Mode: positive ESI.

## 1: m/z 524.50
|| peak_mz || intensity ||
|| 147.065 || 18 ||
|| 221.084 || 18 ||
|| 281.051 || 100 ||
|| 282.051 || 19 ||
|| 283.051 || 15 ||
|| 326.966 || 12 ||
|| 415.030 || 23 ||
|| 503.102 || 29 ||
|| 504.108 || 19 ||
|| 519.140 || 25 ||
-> Likely siloxane background ion. Confidence 0.95. It comes off at 1149 s.

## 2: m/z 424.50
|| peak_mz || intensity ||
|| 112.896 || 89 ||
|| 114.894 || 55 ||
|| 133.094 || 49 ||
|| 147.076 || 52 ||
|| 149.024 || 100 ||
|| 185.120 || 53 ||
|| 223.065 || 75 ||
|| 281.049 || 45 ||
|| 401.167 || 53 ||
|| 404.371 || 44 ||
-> Likely siloxane background ion. This scan alone may not settle the call. Confidence 0.93. It comes off at 1150 s.

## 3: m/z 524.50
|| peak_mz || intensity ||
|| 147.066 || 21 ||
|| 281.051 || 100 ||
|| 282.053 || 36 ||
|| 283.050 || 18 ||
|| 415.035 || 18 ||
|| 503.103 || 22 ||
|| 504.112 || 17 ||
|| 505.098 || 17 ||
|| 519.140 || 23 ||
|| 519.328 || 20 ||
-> Likely siloxane background ion. Confidence 0.95. It comes off at 1150 s.

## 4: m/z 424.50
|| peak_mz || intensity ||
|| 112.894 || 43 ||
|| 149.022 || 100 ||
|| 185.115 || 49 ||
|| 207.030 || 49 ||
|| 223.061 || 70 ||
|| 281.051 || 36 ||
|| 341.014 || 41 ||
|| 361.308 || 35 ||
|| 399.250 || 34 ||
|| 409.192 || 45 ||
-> Likely siloxane background ion. This scan alone may not settle the call. Confidence 0.93. It comes off at 1150 s.

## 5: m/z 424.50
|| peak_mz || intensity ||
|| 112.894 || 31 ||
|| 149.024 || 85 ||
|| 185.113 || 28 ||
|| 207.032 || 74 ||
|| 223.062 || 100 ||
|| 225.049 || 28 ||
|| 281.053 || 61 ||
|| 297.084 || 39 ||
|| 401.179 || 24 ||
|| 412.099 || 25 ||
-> Likely siloxane background ion. Confidence 0.95. It comes off at 1151 s.

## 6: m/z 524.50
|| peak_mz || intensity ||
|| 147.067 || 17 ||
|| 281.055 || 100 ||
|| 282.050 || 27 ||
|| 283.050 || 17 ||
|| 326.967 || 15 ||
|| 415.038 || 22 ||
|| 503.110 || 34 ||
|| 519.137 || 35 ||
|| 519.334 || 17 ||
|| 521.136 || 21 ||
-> Likely siloxane background ion. Confidence 0.95. It comes off at 1151 s.

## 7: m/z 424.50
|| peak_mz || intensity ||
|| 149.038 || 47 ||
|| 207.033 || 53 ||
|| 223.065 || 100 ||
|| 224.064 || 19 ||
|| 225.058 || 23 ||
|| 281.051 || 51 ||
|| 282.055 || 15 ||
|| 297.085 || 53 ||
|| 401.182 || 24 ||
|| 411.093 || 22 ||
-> Likely siloxane background ion. Confidence 0.95. It comes off at 1152 s.

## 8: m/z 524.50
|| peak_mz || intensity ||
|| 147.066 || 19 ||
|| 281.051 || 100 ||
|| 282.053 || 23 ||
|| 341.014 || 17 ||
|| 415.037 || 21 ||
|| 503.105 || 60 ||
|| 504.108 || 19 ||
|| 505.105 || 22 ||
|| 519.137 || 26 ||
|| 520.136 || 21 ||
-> Likely siloxane background ion. Confidence 0.95. It comes off at 1152 s.

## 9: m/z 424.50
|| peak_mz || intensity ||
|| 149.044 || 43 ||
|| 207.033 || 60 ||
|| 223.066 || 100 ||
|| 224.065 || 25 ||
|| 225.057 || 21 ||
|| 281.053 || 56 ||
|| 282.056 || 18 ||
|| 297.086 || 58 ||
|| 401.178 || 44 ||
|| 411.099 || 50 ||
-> Likely siloxane background ion. Confidence 0.95. It comes off at 1153 s.

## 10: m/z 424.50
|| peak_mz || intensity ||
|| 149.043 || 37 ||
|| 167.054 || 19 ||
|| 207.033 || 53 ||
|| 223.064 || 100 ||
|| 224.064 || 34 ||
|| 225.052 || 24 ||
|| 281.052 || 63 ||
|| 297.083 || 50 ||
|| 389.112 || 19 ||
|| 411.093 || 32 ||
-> Likely siloxane background ion. Confidence 0.95. It comes off at 1153 s.

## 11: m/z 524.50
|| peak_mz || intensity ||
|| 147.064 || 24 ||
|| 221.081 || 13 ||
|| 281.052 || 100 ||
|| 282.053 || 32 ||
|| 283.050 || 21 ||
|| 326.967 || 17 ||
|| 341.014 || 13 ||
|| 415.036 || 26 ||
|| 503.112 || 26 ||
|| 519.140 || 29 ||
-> Likely siloxane background ion. Confidence 0.95. It comes off at 1153 s.

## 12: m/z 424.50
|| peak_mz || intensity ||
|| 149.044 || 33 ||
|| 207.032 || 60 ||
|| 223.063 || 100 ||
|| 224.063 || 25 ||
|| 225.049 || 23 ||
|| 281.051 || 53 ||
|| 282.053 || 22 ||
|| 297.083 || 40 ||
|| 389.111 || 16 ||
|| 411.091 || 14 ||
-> Likely siloxane background ion. Confidence 0.95. It comes off at 1155 s.

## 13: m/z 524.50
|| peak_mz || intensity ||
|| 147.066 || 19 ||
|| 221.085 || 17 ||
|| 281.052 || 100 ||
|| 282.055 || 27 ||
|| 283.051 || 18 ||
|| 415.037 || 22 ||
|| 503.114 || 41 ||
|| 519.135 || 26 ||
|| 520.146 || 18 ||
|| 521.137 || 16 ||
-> Likely siloxane background ion. Confidence 0.95. It comes off at 1155 s.

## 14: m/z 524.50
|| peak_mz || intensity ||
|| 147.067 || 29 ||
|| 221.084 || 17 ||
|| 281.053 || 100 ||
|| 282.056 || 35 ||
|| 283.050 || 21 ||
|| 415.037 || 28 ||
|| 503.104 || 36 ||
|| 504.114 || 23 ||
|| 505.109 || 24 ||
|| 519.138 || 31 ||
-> Likely siloxane background ion. Confidence 0.95. It comes off at 1155 s.

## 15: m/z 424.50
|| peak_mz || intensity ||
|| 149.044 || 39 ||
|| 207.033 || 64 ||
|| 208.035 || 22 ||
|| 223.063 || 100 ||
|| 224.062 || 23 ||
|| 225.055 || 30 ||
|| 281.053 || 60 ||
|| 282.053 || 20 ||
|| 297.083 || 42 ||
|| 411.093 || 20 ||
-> Likely siloxane background ion. Confidence 0.95. It comes off at 1156 s.

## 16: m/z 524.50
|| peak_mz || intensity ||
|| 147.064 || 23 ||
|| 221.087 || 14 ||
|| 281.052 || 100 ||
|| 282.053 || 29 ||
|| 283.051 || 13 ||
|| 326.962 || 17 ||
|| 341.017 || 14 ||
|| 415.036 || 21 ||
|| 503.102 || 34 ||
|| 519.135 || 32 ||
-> Likely siloxane background ion. Confidence 0.95. It comes off at 1156 s.

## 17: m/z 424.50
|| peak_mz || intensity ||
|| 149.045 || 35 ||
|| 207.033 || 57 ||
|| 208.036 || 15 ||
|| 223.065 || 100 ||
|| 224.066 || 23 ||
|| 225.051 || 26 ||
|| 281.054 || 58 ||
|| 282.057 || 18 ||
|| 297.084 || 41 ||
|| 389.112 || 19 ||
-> Likely siloxane background ion. Confidence 0.95. It comes off at 1157 s.

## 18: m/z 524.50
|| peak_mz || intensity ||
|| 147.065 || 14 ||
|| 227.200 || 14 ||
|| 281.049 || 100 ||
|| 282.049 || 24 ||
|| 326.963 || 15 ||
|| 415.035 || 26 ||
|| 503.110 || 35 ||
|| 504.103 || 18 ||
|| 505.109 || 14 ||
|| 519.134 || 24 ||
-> Likely siloxane background ion. Confidence 0.95. It comes off at 1157 s.

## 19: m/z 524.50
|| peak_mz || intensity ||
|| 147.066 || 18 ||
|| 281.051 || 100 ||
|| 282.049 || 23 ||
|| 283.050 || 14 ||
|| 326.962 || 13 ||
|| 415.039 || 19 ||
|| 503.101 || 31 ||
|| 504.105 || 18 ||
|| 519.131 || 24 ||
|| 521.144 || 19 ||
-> Likely siloxane background ion. Confidence 0.95. It comes off at 1157 s.

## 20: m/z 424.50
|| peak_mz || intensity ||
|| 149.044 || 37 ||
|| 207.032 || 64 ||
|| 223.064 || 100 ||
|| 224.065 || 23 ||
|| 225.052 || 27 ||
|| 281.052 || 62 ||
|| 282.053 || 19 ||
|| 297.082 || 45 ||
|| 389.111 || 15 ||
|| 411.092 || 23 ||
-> Likely siloxane background ion. Confidence 0.95. It comes off at 1158 s.

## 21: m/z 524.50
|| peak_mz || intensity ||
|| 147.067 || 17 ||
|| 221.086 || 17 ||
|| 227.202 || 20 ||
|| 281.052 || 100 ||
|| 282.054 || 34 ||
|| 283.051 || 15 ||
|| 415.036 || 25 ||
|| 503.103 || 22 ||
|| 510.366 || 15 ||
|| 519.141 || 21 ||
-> Likely siloxane background ion. Confidence 0.95. It comes off at 1158 s.

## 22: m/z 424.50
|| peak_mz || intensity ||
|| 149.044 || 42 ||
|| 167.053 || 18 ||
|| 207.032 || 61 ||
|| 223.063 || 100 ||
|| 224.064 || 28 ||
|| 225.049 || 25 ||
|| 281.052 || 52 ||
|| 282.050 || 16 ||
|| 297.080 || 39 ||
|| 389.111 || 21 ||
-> Likely siloxane background ion. Confidence 0.95. It comes off at 1159 s.

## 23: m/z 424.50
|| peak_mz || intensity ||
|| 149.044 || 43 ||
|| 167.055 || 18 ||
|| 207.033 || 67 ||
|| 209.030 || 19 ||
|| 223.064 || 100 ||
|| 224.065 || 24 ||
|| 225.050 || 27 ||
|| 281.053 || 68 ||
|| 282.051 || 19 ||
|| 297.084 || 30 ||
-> Likely siloxane background ion. Confidence 0.95. It comes off at 1159 s.

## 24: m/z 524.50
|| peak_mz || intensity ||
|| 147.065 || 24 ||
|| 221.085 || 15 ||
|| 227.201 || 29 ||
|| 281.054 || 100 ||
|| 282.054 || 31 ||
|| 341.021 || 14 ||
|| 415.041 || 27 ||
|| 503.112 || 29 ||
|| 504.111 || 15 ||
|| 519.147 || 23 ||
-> Likely siloxane background ion. Confidence 0.95. It comes off at 1160 s.

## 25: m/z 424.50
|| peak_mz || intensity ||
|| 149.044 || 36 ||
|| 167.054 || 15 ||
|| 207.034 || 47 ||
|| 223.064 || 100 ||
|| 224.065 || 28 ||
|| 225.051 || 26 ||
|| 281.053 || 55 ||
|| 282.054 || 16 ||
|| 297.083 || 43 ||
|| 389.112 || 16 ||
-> Likely siloxane background ion. Confidence 0.95. It comes off at 1160 s.

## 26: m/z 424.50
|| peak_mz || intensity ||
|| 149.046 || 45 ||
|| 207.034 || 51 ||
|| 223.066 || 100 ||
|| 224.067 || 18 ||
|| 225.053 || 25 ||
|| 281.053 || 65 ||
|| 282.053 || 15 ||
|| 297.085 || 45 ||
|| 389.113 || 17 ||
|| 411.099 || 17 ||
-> Likely siloxane background ion. Confidence 0.95. It comes off at 1161 s.

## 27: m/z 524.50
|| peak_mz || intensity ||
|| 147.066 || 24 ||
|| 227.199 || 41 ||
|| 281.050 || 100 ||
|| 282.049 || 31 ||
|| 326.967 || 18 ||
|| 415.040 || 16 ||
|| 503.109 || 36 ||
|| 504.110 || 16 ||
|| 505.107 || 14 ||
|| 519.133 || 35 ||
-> Likely siloxane background ion. Confidence 0.95. It comes off at 1161 s.

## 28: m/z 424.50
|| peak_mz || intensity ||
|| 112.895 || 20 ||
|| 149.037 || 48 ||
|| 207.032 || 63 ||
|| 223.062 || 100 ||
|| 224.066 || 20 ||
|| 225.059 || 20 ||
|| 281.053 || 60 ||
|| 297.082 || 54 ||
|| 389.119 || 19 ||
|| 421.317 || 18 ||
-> Likely siloxane background ion. This scan alone may not settle the call. Confidence 0.93. It comes off at 1162 s.

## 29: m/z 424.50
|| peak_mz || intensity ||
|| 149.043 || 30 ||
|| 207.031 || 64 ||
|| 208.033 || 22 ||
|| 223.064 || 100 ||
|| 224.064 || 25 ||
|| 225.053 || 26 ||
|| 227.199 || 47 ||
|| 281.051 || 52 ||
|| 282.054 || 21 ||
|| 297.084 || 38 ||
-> Likely siloxane background ion. Confidence 0.95. It comes off at 1162 s.

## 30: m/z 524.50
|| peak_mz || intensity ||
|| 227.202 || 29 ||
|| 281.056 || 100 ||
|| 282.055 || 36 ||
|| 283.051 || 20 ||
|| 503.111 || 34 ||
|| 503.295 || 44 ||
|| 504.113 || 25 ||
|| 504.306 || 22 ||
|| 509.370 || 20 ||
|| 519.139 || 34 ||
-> Likely siloxane background ion. This scan alone may not settle the call. Confidence 0.93. It comes off at 1162 s.

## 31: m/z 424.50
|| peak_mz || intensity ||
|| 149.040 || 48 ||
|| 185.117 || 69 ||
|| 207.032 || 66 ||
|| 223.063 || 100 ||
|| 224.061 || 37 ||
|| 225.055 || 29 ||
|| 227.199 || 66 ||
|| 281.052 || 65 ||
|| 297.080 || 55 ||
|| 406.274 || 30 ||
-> Likely siloxane background ion. This scan alone may not settle the call. Confidence 0.93. It comes off at 1163 s.

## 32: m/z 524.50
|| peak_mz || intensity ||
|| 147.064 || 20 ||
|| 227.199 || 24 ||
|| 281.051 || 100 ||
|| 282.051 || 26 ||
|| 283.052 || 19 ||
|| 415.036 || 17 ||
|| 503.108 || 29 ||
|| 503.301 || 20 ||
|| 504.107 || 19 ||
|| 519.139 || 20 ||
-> Likely siloxane background ion. Confidence 0.95. It comes off at 1163 s.

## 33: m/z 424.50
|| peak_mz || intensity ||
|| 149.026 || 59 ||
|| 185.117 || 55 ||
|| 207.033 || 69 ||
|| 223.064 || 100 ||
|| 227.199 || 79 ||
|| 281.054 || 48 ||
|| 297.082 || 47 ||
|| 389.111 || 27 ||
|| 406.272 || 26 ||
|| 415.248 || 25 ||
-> Likely siloxane background ion. This scan alone may not settle the call. Confidence 0.93. It comes off at 1164 s.

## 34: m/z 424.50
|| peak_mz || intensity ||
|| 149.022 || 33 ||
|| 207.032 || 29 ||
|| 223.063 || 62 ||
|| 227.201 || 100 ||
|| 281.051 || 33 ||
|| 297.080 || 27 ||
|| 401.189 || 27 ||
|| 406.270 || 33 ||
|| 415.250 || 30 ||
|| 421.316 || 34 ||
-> Likely siloxane background ion. This scan alone may not settle the call. Confidence 0.93. It comes off at 1164 s.

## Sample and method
Mass spectrometer: TripleTOF 5600+
Run type: blank
Method: SWATH positive mode
Study: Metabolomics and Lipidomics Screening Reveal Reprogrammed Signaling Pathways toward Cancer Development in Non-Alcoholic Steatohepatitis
